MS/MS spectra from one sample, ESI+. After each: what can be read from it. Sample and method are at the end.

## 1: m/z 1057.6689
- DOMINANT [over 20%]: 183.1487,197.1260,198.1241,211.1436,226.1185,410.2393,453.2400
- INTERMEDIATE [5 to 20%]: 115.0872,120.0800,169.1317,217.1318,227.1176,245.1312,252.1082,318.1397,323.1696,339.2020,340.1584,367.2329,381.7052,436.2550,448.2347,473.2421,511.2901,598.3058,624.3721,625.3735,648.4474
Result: Fragments with one fitting formula: 120.0800 C8H10N+, 115.0872 C5H11N2O+. Often a marker: 120.0800 (phenylalanine immonium); isomers are possible. No formula scored well. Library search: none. It comes off at 5.1 min.

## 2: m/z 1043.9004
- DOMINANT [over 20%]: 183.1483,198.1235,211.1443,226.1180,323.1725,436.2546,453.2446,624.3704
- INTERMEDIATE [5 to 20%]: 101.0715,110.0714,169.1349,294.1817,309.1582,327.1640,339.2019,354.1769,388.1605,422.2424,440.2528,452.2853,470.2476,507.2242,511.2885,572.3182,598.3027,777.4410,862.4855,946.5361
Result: Fragments with one fitting formula: 101.0715 C4H9N2O+. No formula scored well. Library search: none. It comes off at 5.0 min.

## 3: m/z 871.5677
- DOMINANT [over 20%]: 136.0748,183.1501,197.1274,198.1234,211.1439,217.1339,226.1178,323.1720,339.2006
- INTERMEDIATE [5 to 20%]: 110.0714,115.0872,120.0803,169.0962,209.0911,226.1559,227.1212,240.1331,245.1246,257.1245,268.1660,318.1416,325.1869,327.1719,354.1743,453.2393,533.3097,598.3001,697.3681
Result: Fragments with one fitting formula: 120.0803 C8H10N+, 115.0872 C5H11N2O+. Often a marker: 120.0803 (phenylalanine immonium); isomers are possible. No formula scored well. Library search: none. It comes off at 5.1 min.

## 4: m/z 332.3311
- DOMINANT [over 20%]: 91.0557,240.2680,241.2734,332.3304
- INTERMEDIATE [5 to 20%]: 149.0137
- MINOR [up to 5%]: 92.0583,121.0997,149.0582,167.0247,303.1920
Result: Ion formula C23H42N+; adduct and structure open. Likely class: Benzene and substituted derivatives. A better scan would help confirm this. (p = 0.98). It comes off at 7.4 min.
Peak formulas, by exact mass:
- 332.3304 C23H42N+ precursor
- 240.2680 C16H34N+ (C7H8 lost)

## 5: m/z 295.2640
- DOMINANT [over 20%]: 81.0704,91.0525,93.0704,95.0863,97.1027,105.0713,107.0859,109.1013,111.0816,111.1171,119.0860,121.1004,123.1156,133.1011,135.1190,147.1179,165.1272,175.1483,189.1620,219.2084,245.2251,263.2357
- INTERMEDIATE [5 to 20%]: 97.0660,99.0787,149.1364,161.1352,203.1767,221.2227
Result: C19H35O2+; most likely C19H34O2 as [M+H]+. No structure assigned. (p = 0.83). It comes off at 9.1 min.
Peak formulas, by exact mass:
- 263.2357 C18H31O+ (CH4O lost)
- 245.2251 C18H29+ (CH6O2 lost)
- 165.1272 C11H17O+
- 133.1011 C10H13+
- 121.1004 C9H13+
- 119.0860 C9H11+
- 111.1171 C8H15+
- 109.1013 C8H13+
- 107.0859 C8H11+
- 95.0863 C7H11+
- 93.0704 C7H9+
- 81.0704 C6H9+

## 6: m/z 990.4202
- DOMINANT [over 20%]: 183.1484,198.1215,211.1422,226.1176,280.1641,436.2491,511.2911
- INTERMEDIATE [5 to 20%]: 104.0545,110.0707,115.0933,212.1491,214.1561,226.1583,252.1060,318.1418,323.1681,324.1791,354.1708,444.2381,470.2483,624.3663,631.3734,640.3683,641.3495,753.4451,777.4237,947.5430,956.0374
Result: Fragments with one fitting formula: 110.0707 C5H8N3+. Often a marker: 110.0707 (histidine immonium); isomers are possible. No formula scored well. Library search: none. It comes off at 5.5 min.

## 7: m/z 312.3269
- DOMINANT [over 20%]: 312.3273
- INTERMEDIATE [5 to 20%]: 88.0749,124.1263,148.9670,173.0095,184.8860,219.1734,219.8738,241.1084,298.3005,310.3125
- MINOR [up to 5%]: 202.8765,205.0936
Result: Ion formula probably C20H42NO+. This spectrum alone may not be enough to confirm it. It comes off at 8.9 min.

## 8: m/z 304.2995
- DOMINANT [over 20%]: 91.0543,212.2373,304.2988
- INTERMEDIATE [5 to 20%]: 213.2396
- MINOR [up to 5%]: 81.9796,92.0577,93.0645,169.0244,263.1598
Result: Benzododecinium, CCCCCCCCCCCC[N+](C)(C)Cc1ccccc1 or a close isomer (C21H38N, [M]+). Likely class: Benzene and substituted derivatives. A better scan would help confirm this. (p = 0.90). It comes off at 6.6 min.
Structure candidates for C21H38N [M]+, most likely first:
- 90% Benzododecinium, CCCCCCCCCCCC[N+](C)(C)Cc1ccccc1
- 10% something else
Peak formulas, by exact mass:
- 304.2988 C21H38N+ precursor
- 212.2373 C14H30N+ (C7H8 lost)
- 91.0543 C7H7+

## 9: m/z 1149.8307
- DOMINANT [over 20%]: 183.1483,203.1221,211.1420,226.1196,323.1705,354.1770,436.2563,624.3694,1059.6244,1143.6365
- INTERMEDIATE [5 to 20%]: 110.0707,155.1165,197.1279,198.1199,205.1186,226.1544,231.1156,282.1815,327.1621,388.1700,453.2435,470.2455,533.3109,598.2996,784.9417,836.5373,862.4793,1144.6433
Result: Fragments with one fitting formula: 110.0707 C5H8N3+. Often a marker: 110.0707 (histidine immonium); isomers are possible. No formula scored well. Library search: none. It comes off at 5.1 min.

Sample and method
Species: Homo sapiens
Instrument: maXis
Method: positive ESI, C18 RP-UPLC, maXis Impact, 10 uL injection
Extract: methanol-water (4:1)
Material: breast milk
Clinical group: healthy
